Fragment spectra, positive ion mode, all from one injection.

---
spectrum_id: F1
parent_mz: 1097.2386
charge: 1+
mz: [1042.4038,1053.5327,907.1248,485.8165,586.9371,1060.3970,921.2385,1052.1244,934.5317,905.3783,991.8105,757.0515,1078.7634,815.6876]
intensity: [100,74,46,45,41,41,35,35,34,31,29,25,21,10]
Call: Ion formula probably C50H49O28+. This ion alone may not settle the call. Much of the strong signal is not assigned to this ion. Elutes at 51.4 min. CE 35.

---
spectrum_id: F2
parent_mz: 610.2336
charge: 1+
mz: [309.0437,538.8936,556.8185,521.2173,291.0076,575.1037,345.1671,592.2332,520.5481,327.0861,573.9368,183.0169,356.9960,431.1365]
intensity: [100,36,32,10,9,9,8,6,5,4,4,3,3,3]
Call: Ion formula probably C25H40NO16+. A better scan would help confirm this. Elutes at 51.4 min. CE 35.

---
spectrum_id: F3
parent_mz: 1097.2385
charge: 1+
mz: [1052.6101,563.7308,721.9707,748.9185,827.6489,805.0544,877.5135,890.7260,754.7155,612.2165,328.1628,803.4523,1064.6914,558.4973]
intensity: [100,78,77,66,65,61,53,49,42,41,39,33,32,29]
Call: Ion formula probably C50H49O28+. This ion alone may not settle the call. Much of the strong signal is not assigned to this ion. Elutes at 51.5 min. CE 35.

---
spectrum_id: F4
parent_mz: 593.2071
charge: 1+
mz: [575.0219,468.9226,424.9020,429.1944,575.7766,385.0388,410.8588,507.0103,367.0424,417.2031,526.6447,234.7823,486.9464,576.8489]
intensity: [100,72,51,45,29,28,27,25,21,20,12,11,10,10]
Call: Ion formula probably C25H37O16+. This ion alone may not settle the call. Much of the strong signal is not assigned to this ion. Elutes at 51.5 min. CE 35.

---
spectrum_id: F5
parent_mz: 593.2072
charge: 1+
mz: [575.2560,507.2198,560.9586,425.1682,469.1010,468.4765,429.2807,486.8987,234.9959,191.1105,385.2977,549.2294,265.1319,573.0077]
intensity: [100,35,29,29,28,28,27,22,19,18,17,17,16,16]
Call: Ion formula probably C25H37O16+. This ion alone may not settle the call. Much of the strong signal is not assigned to this ion. Elutes at 51.5 min. CE 35.

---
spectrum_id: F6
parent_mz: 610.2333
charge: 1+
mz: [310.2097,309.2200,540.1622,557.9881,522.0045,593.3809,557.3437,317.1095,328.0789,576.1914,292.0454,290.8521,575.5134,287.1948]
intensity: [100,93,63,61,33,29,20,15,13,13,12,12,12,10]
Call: Ion formula probably C25H40NO16+. A better scan would help confirm this. Much of the strong signal is not assigned to this ion. Elutes at 51.6 min. CE 35.

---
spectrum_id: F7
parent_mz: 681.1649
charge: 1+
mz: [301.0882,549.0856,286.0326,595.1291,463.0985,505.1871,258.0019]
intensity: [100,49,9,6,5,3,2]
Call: Formula candidates: C24H34N4O17P+ (93% of fragment height). Elutes at 51.6 min. CE 35.

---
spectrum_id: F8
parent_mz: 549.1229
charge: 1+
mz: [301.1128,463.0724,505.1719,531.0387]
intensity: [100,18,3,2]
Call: Ion formula probably C25H25O14+. A better scan would help confirm this. Elutes at 51.6 min. CE 35.

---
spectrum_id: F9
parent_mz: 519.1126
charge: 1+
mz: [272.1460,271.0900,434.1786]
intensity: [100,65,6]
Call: Ion formula probably C24H23O13+. A better scan would help confirm this. Much of the strong signal is not assigned to this ion. Elutes at 51.7 min. CE 35.

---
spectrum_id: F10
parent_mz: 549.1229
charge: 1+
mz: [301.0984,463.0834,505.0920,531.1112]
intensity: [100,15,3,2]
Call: Ion formula probably C25H25O14+. A better scan would help confirm this. Elutes at 51.7 min. CE 35.

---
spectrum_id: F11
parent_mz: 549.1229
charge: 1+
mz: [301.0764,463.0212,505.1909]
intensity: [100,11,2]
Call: [M+H]+ of C25H24O14; a weak lead is Chrysoeriol 7-O-(6''-malonyl-glucoside), COc1cc(-c2cc(=O)c3c(O)cc(OC4OC(COC(=O)CC(=O)O)C(O)C(O)C4O)cc3o2)ccc1O or something close to it. A better scan would help confirm this. Elutes at 51.7 min. CE 35.
Fragment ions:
  m/z 301.0764 C9H17O11+
Candidates, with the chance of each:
  Peonidin 3-(6''-malonyl-glucoside), COc1cc(-c2[o+]c3cc(O)cc(O)c3cc2OC2OC(COC(=O)CC(=O)O)C(O)C(O)C2O)ccc1O as [M]+, p=0.13
  Chrysoeriol 7-O-(6''-malonyl-glucoside), COc1cc(-c2cc(=O)c3c(O)cc(OC4OC(COC(=O)CC(=O)O)C(O)C(O)C4O)cc3o2)ccc1O as [M+H]+, p=0.07
  Luteolin 4'-methyl ether 7-(6''-malonylglucoside), COc1ccc(-c2cc(=O)c3c(O)cc(OC4OC(COC(=O)CC(=O)O)C(O)C(O)C4O)cc3o2)cc1O as [M+H]+, p=0.05
  none of these, p=0.75

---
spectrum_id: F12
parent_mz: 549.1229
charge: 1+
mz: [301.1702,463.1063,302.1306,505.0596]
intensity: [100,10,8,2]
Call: Ion formula probably C25H25O14+. A better scan would help confirm this. Much of the strong signal is not assigned to this ion. Elutes at 51.7 min. CE 35.

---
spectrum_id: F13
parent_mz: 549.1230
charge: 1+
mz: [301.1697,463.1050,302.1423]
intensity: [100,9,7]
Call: Ion formula probably C25H25O14+. A better scan would help confirm this. Much of the strong signal is not assigned to this ion. Elutes at 51.7 min. CE 35.

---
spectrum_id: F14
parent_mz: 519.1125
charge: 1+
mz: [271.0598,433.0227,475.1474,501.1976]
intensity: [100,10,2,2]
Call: Ion formula probably C24H23O13+. Elutes at 51.8 min. CE 35.
Fragment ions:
  m/z 271.0598 C15H11O5+
Candidates, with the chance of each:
  Malonylgenistin, O=C(O)CC(=O)OCC1OC(Oc2cc(O)c3c(=O)c(-c4ccc(O)cc4)coc3c2)C(O)C(O)C1O as [M+H]+, p=0.11
  O=C(O)CC(=O)OCC1OC(Oc2cc(O)c3c(=O)cc(-c4ccc(O)cc4)oc3c2)C(O)C(O)C1O as [M+H]+, p=0.08
  Pelargonidin 3-O-(6-O-malonyl-glucoside), O=C(O)CC(=O)OCC1OC(Oc2cc3c(O)cc(O)cc3[o+]c2-c2ccc(O)cc2)C(O)C(O)C1O as [M]+, p=0.08
  none of these, p=0.73

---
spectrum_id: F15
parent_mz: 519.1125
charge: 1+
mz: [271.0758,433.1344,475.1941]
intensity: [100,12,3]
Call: Ion formula probably C24H23O13+. A better scan would help confirm this. Elutes at 51.9 min. CE 35.
Fragment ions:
  m/z 271.0758 C19H11O2+
Candidates, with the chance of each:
  Malonylgenistin, O=C(O)CC(=O)OCC1OC(Oc2cc(O)c3c(=O)c(-c4ccc(O)cc4)coc3c2)C(O)C(O)C1O as [M+H]+, p=0.07
  O=C(O)CC(=O)OCC1OC(Oc2cc(O)c3c(=O)cc(-c4ccc(O)cc4)oc3c2)C(O)C(O)C1O as [M+H]+, p=0.05
  Pelargonidin 3-O-(6-O-malonyl-glucoside), O=C(O)CC(=O)OCC1OC(Oc2cc3c(O)cc(O)cc3[o+]c2-c2ccc(O)cc2)C(O)C(O)C1O as [M]+, p=0.05
  none of these, p=0.83

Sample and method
Listed for the study as a whole: Petroselinum crispum, blank sample
MS platform: LTQ-FT (Thermo Fisher Scientific)
Sample: organism: Petroselinum crispum; tissue: shoot; treatment: greenhouse grown; cultivar: Paramount
Data set: LC-MS analysis of parsley
Repository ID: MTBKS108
